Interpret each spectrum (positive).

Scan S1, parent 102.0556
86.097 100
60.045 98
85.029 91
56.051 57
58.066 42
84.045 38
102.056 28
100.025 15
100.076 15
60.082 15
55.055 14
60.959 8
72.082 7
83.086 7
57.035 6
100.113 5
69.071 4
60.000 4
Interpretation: The ion is C4H8NO2+. tR 1.4 min.
Peaks: 56.051 = C3H6N+ (CH2O2 lost); 57.035 = C3H5O+ (CH3NO lost); 58.066 = C3H8N+ (CO2 lost); 60.045 = C2H6NO+ (C2H2O lost); 84.045 = C4H6NO+ (H2O lost); 85.029 = C4H5O2+ (NH3 lost); 102.056 = C4H8NO2+ precursor

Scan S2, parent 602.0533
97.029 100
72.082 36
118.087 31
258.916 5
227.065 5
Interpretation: Low-mass fragments fit 118.087 C5H12NO2+, 72.082 C4H10N+. No confident formula. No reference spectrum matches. tR 1.5 min.

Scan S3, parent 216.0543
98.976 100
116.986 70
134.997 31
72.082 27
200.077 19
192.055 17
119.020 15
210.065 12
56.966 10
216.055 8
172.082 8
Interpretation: Probably not a sample metabolite as such: calcium adduct ion, CaC7H14NO4+. tR 1.5 min.

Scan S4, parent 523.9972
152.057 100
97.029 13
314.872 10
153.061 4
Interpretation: [M+H]+ of C10H16N5O14P3; a weak lead is Guanosine triphosphate, Nc1nc2c(ncn2C2OC(COP(=O)(O)OP(=O)(O)OP(=O)(O)O)C(O)C2O)c(=O)[nH]1 or something close to it. Class: Purine nucleotides. tR 1.7 min.
Peaks: 97.029 = C5H5O2+; 314.872 = CH2O13P3+
Candidates for C10H16N5O14P3 [M+H]+, with the chance of each: Guanosine triphosphate, Nc1nc2c(ncn2C2OC(COP(=O)(O)OP(=O)(O)OP(=O)(O)O)C(O)C2O)c(=O)[nH]1, p=0.17; 8-hydroxy-ATP, Nc1ncnc2c1nc(O)n2C1OC(COP(=O)(O)OP(=O)(O)OP(=O)(O)O)C(O)C1O, p=0.07; Nc1ncnc2c1N1OC1N2C1OC(COP(=O)(O)OP(=O)(O)OP(=O)(O)O)C(O)C1O, p=0.06; N=c1nc(O)c2ncn(C3OC(COP(=O)(O)OP(=O)(O)O)C(OP(=O)(O)O)C3O)c2[nH]1, p=0.04; other, p=0.66

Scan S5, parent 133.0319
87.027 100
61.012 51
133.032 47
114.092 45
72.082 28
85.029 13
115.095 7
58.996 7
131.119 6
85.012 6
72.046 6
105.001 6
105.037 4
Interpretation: C5H9O2S+; most likely C5H8O2S as [M+H]+. No structure assigned. tR 1.8 min.
Peaks: 58.996 = C2H3S+ (C3H6O2 lost); 61.012 = C2H5S+ (C3H4O2 lost); 85.012 = C4H5S+ (CH4O2 lost); 85.029 = C4H5O2+ (CH4S lost); 87.027 = C4H7S+ (CH2O2 lost); 105.001 = C3H5O2S+ (C2H4 lost); 105.037 = C4H9OS+ (CO lost); 133.032 = C5H9O2S+ precursor
Candidates for C5H8O2S [M+H]+, with the chance of each: 3-methylsulfanyloxolan-2-one, CSC1CCOC1=O, p=0.42; other, p=0.58

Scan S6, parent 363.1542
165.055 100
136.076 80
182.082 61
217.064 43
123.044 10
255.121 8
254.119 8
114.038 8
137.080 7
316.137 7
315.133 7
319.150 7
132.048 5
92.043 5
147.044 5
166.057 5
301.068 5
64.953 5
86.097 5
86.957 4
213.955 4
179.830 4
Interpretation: Likely Tyrosine, NC(Cc1ccc(O)cc1)C(=O)O (C9H11NO3, [2M+H]+). Class: Carboxylic acids and derivatives. This ion alone may not settle the call. tR 2.0 min.
Peaks: 86.097 = C5H12N+; 123.044 = C7H7O2+; 136.076 = C8H10NO+ tyrosine immonium; 165.055 = C9H9O3+ (*C(Cc1ccc(O)cc1)C(=O)O); 182.082 = C9H12NO3+; 254.119 = C16H16NO2+

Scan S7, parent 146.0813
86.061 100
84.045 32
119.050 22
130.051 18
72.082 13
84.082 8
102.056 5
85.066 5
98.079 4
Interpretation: Likely 4-acetamidobutanoate, CC(=O)NCCCC(=O)O (C6H11NO3, [M+H]+). tR 2.0 min.
Peaks: 72.082 = C4H10N+ (C2H2O3 lost); 84.045 = C4H6NO+ (C2H6O2 lost); 84.082 = C5H10N+ (CH2O3 lost); 85.066 = C5H9O+ (CH3NO2 lost); 86.061 = C4H8NO+ (*CCNC(C)=O); 102.056 = C4H8NO2+ (C2H4O lost); 130.051 = C5H8NO3+ (CH4 lost)
Candidates for C6H11NO3 [M+H]+, with the chance of each: 4-acetamidobutanoate, CC(=O)NCCCC(=O)O, p=0.79; other, p=0.21

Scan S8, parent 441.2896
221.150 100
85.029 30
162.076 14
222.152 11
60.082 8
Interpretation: The ion at 221.150 would be the monomer if this is a proton-bound dimer. Low-mass fragments fit 85.029 C4H5O2+, 60.082 C3H10N+. No confident formula. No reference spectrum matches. tR 2.2 min.

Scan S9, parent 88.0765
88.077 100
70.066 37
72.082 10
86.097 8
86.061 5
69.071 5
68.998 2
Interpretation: Tentative composition C4H10NO+. tR 3.2 min.
Peaks: 70.066 = C4H8N+ (H2O lost); 88.077 = C4H10NO+ precursor

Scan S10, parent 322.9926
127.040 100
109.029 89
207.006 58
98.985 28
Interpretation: The ion is C6H13O11P2+. tR 3.6 min.
Peaks: 98.985 = H4O4P+; 109.029 = C6H5O2+; 127.040 = C6H7O3+
Candidates, with the chance of each: Fosfructose, O=P(O)(O)OCC1OC(O)(COP(=O)(O)O)C(O)C1O as [M+H-H2O]+, p=0.30; 1,6-di-O-phosphono-fructose, O=C(COP(=O)(O)O)C(O)C(O)C(O)COP(=O)(O)O as [M+H-H2O]+, p=0.06; Glucose-1,6-diphosphate, O=P(O)(O)OCC1OC(OP(=O)(O)O)C(O)C(O)C1O as [M+H-H2O]+, p=0.04; O=P(O)(O)OCC1OC2(COP(=O)(O)O2)C(O)C1O as [M+H]+, p=0.03; other, p=0.57

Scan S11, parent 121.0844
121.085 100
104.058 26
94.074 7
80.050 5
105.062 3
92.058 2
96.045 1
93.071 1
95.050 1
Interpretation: Tentative composition C8H10N+. What was isolated is the M+1 isotope of that ion. tR 4.0 min.

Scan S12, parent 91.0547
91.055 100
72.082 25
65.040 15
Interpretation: Tentative composition C7H7+. Possibly formed in the source. tR 4.1 min.

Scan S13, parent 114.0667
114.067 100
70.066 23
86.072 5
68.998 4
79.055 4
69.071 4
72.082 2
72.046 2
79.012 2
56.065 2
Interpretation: Tentative composition C4H8N3O+. The call may need more than this one scan. tR 5.6 min.

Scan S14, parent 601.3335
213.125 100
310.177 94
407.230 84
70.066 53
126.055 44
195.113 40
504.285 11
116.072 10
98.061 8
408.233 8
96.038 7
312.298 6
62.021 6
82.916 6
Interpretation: Likely O=C(O)C1CCCN1C(=O)C1CCCN1C(=O)C1CCCN1C(=O)C1CCCN1C(=O)C1CCCN1C(=O)C1CCCN1 or a close isomer (C30H44N6O7, [M+H]+). tR 6.0 min.
Peaks: 70.066 = C4H8N+; 98.061 = C5H8NO+; 116.072 = C5H10NO2+; 126.055 = C6H8NO2+; 195.113 = C10H15N2O2+; 213.125 = C10H17N2O3+; 310.177 = C15H24N3O4+; 407.230 = C20H31N4O5+; 504.285 = C25H38N5O6+ (C5H7NO lost)
Candidates for C30H44N6O7 [M+H]+, with the chance of each: O=C(O)C1CCCN1C(=O)C1CCCN1C(=O)C1CCCN1C(=O)C1CCCN1C(=O)C1CCCN1C(=O)C1CCCN1, p=0.72; other, p=0.28

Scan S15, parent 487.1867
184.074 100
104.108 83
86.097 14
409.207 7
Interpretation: Low-mass fragments fit 104.108 C5H14NO+, 86.097 C5H12N+. Candidate ion formulas, none certain: C28H27N2O6+, score 0.08. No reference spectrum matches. tR 6.0 min.

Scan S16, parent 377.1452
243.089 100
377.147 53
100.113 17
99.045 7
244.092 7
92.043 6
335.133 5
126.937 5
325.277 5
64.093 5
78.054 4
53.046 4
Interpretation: [M+H]+ of C17H20N4O6; best candidate, uncertain: Riboflavin, Cc1cc2nc3c(=O)[nH]c(=O)nc-3n(CC(O)C(O)C(O)CO)c2cc1C. tR 6.7 min.
Peaks: 99.045 = C5H7O2+; 100.113 = C6H14N+; 377.147 = C17H21N4O6+ precursor
Candidates for C17H20N4O6 [M+H]+, with the chance of each: Riboflavin, Cc1cc2nc3c(=O)[nH]c(=O)nc-3n(CC(O)C(O)C(O)CO)c2cc1C, p=0.55; Cc1ccc2c(nc3c(=O)[nH]c(=O)nc-3n2CC(O)C(O)C(O)CO)c1C, p=0.24; Cc1ccc2nc3c(=O)[nH]c(=O)nc-3n(CC(O)C(O)C(O)CO)c2c1C, p=0.06; other, p=0.15

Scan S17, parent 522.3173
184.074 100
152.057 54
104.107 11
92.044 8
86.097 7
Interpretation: Tentative composition C25H49NO8P+. tR 10.3 min.
Peaks: 86.097 = C5H12N+; 104.107 = C5H14NO+; 152.057 = C4H10NO5+; 184.074 = C5H15NO4P+

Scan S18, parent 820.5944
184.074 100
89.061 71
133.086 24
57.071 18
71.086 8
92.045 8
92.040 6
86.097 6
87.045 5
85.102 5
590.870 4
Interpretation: Low-mass fragments fit 89.061 C4H9O2+, 87.045 C4H7O2+, 86.097 C5H12N+, 71.086 C5H11+, 57.071 C4H9+. No confident formula. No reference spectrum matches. tR 11.9 min.

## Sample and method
Organism or sample type: Homo sapiens
Instrument: Q Exactive
Material: cultured cells
Title: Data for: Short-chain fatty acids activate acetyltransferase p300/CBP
